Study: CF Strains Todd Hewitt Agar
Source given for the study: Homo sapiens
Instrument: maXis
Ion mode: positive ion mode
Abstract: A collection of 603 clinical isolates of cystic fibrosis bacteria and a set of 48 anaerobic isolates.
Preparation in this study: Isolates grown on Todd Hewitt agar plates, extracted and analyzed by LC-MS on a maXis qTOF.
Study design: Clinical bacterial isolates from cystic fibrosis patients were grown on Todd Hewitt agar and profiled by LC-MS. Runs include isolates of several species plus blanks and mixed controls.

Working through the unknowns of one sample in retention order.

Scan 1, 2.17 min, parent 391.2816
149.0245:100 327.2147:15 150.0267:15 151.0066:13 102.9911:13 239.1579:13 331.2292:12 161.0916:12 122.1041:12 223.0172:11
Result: Ion formula probably C24H39O4+. This scan alone may not settle the call. Much of the strong signal is not assigned to this ion.

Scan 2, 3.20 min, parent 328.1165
238.0859:100[C15H12NO2+ (C3H6O3 lost)] 210.0896:61[C14H12NO+] 210.0549:49[C13H8NO2+] 282.0737:44[C16H12NO4+ (C2H6O lost)] 211.0555:23 310.1085:18[C18H16NO4+ (H2O lost)] 239.0901:13 211.0903:11 182.0627:11 100.0767:11[C5H10NO+]
Result: Likely formula C18H17NO5 ([M+H]+, ion C18H18NO5+). Confidence 0.86.

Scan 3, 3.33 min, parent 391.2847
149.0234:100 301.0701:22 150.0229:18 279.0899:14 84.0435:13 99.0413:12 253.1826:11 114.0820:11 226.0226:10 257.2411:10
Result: Ion formula probably C24H39O4+. Much of the strong signal is not assigned to this ion.

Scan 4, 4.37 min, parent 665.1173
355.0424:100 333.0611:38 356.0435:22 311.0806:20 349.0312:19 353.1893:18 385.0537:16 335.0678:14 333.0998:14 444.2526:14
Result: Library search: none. Candidate ion formulas, none certain: C29H29O16S+ 0.24.

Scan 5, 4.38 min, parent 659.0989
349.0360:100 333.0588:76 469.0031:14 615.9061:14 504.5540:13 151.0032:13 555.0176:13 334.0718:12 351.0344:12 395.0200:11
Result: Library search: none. Candidate ion formulas, none certain: C33H23O15+ 0.16.

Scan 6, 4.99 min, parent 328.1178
282.0732:100[C16H12NO4+ (C2H6O lost)] 300.0860:40[C16H14NO5+ (C2H4 lost)] 198.0921:30[C13H12NO+] 254.0755:17 156.0783:16 258.0741:15[C14H12NO4+ (C4H6O lost)] 284.0939:13 281.1728:13 240.0780:12 283.0795:12
Result: Ion formula probably C18H18NO5+. Confidence 0.57.

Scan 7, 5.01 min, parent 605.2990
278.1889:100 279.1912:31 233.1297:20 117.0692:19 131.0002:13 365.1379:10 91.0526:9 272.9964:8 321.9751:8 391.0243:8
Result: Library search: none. Formula: undetermined. Small ions: 117.0692 C9H9+.

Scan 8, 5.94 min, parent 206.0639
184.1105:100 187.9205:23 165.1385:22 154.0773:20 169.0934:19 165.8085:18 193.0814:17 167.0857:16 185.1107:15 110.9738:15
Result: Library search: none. Formula: undetermined.
